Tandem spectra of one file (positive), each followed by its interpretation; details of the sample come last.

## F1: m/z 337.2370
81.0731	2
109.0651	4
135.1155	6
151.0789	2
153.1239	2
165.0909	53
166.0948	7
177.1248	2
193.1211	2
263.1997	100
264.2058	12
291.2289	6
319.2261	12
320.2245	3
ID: Likely formula C20H32O4 ([M+H]+, ion C20H33O4+). Estimated probability 0.71. RT 461 s.
Peaks: 319.2261 C20H31O3+; 263.1997 C17H27O2+; 165.0909 C10H13O2+; 109.0651 C7H9O+

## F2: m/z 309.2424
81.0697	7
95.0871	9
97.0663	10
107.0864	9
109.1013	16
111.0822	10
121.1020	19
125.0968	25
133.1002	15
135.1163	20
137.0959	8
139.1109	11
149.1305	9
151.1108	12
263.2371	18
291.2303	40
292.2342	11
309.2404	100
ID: Neutral losses: CH2O2 to 263.2371. Fragments with one fitting formula: 137.0959 C9H13O+, 135.1163 C10H15+, 109.1013 C8H13+, 81.0697 C6H9+. RT 501 s.

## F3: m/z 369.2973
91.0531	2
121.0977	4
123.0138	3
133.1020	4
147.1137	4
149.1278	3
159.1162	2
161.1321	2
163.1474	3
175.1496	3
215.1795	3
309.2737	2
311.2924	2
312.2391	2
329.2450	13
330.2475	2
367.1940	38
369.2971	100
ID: Fragments with one fitting formula: 161.1321 C12H17+, 149.1278 C6H17N2O2+, 121.0977 C4H13N2O2+. RT 506 s.

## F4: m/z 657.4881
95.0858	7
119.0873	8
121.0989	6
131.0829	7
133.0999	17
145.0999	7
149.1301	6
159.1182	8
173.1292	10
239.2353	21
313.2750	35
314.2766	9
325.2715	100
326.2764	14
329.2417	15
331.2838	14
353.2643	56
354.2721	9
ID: The ion is C44H65O4+. A better scan would help confirm this. RT 508 s.

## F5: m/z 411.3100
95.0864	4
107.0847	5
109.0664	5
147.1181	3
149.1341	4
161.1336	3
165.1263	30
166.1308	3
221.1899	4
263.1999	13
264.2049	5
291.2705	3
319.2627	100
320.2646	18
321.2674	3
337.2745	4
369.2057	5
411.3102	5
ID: Formula candidates: C24H43O5+ (36% of fragment height). RT 517 s.

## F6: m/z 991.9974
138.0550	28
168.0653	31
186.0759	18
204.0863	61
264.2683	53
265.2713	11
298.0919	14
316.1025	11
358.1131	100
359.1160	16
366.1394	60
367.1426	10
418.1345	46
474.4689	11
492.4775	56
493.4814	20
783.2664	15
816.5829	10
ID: Fragments with one fitting formula: 168.0653 C8H10NO3+, 138.0550 C7H8NO2+. RT 533 s.

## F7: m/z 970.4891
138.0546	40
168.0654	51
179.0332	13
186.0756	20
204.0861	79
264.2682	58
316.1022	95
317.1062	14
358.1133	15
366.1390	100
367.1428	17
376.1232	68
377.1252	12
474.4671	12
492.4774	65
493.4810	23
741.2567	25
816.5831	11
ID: Fragments with one fitting formula: 168.0654 C8H10NO3+. RT 544 s.

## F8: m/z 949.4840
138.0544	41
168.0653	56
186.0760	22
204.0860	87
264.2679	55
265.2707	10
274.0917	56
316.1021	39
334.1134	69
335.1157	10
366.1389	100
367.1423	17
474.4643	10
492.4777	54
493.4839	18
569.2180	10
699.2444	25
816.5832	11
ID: Fragments with one fitting formula: 168.0653 C8H10NO3+. RT 545 s.

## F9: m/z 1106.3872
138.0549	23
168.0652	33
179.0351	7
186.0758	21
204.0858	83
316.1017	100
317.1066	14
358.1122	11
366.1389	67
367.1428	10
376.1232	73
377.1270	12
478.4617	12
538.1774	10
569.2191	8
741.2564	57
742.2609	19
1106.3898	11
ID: Fragments with one fitting formula: 168.0652 C8H10NO3+, 138.0549 C7H8NO2+. RT 545 s.

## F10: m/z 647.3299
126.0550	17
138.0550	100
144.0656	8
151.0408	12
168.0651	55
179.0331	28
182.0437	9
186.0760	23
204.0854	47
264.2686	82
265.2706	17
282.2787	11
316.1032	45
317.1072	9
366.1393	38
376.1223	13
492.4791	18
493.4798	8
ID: Fragments with one fitting formula: 144.0656 C6H10NO3+, 138.0550 C7H8NO2+, 126.0550 C6H8NO2+. RT 545 s.

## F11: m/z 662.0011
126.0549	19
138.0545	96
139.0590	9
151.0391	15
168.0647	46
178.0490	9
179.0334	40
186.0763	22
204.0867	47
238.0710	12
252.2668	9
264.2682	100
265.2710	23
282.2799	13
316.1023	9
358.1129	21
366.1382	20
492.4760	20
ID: Fragments with one fitting formula: 126.0549 C6H8NO2+. RT 548 s.

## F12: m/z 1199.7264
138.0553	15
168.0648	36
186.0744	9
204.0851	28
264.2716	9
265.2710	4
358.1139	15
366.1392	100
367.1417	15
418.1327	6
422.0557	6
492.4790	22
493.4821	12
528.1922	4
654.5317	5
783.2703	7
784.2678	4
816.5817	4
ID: [M+H]+ of C58H106N2O23; a weak lead is Gb4Cer d18:1/14:0, CCCCCCCCCCCCCC=CC(O)C(COC1OC(CO)C(OC2OC(CO)C(OC3OC(CO)C(O)C(OC4OC(CO)C(O)C(O)C4NC(C)=O)C3O)C(O)C2O)C(O)C1O)NC(=O)CCCCCCCCCCCCC or something close to it. Class: Sphingolipids. Estimated probability 0.52. RT 548 s.
Chance of each structure for C58H106N2O23 [M+H]+: GA1 d18:1/14:0, CCCCCCCCCCCCCC=CC(O)C(COC1OC(CO)C(OC2OC(CO)C(OC3OC(CO)C(O)C(OC4OC(CO)C(O)C(O)C4O)C3NC(C)=O)C(O)C2O)C(O)C1O)NC(=O)CCCCCCCCCCCCC: 0.20; Gb4Cer d18:1/14:0, CCCCCCCCCCCCCC=CC(O)C(COC1OC(CO)C(OC2OC(CO)C(OC3OC(CO)C(O)C(OC4OC(CO)C(O)C(O)C4NC(C)=O)C3O)C(O)C2O)C(O)C1O)NC(=O)CCCCCCCCCCCCC: 0.07; GA1 d20:1/12:0, CCCCCCCCCCCCCCCC=CC(O)C(COC1OC(CO)C(OC2OC(CO)C(OC3OC(CO)C(O)C(OC4OC(CO)C(O)C(O)C4O)C3NC(C)=O)C(O)C2O)C(O)C1O)NC(=O)CCCCCCCCCCC: 0.05; iGb4Cer d18:1/14:0, CCCCCCCCCCCCCC=CC(O)C(COC1OC(CO)C(OC2OC(CO)C(O)C(OC3OC(CO)C(O)C(OC4OC(CO)C(O)C(O)C4NC(C)=O)C3O)C2O)C(O)C1O)NC(=O)CCCCCCCCCCCCC: 0.05; none of these: 0.63
Peaks: 816.5817 C44H82NO12+; 492.4790 C32H62NO2+; 422.0557 C14H16NO14+; 418.1327 C17H24NO11+; 366.1392 C14H24NO10+; 358.1139 C15H20NO9+; 168.0648 C8H10NO3+; 138.0553 C7H8NO2+

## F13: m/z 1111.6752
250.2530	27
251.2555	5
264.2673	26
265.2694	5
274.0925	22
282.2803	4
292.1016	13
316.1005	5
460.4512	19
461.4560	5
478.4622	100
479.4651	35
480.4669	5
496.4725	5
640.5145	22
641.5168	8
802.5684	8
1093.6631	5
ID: [M+H]+ of C54H98N2O21; a weak lead is GM3 d18:1/13:0, CCCCCCCCCCCCCC=CC(O)C(COC1OC(CO)C(OC2OC(CO)C(O)C(OC3(C(=O)O)CC(O)C(NC(C)=O)C(C(O)C(O)CO)O3)C2O)C(O)C1O)NC(=O)CCCCCCCCCCCC or something close to it. Class: Sphingolipids. Estimated probability 0.50. RT 549 s.
Chance of each structure for C54H98N2O21 [M+H]+: GM3 d18:1/13:0, CCCCCCCCCCCCCC=CC(O)C(COC1OC(CO)C(OC2OC(CO)C(O)C(OC3(C(=O)O)CC(O)C(NC(C)=O)C(C(O)C(O)CO)O3)C2O)C(O)C1O)NC(=O)CCCCCCCCCCCC: 0.34; CCCCCCCCCCCCC=CC(O)C(COC1OC(CO)C(OC2OC(CO)C(O)C(OC3(C(=O)O)CC(O)C(NC(C)=O)C(C(O)C(O)CO)O3)C2O)C(O)C1O)NC(=O)CCCCCCCCCCCCC: 0.05; none of these: 0.61
Peaks: 1093.6631 C54H97N2O20+; 802.5684 C43H80NO12+; 640.5145 C37H70NO7+; 496.4725 C31H62NO3+; 478.4622 C31H60NO2+; 460.4512 C31H58NO+; 292.1016 C11H18NO8+; 274.0925 C11H16NO7+; 250.2530 C17H32N+

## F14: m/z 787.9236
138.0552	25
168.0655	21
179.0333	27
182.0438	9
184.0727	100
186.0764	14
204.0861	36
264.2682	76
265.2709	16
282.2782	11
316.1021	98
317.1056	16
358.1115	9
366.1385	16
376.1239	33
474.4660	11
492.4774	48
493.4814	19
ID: Fragments with one fitting formula: 168.0655 C8H10NO3+, 138.0552 C7H8NO2+. RT 557 s.

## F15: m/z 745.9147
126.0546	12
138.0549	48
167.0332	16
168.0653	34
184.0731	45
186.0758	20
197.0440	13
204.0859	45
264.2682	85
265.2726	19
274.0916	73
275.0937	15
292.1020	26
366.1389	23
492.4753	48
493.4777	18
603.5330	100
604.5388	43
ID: Fragments with one fitting formula: 168.0653 C8H10NO3+, 138.0549 C7H8NO2+, 126.0546 C6H8NO2+. RT 557 s.

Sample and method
Source given for the study: food metagenome
Acquired on: maXis
Setting: solid material, frozen
Extract: ethanol-water (19:1)
Material: Herring_raw
Method: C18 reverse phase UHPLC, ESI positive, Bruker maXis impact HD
Project: GFOP - Food - Beverage - Data set 1
